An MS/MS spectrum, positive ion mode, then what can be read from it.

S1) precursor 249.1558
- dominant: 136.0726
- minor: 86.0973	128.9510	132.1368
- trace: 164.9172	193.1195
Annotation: Small ions: 86.0973 C5H12N+. Ranked ion formulas (unconfirmed): C9H21N4O4+ 0.13. RT 0.5 min.

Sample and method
Source: Mus musculus
Study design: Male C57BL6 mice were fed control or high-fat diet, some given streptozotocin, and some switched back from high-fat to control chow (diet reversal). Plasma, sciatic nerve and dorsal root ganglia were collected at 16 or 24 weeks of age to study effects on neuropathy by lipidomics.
Strain: C57BL/6
Run type: standard
Material: lipid standards
Dataset: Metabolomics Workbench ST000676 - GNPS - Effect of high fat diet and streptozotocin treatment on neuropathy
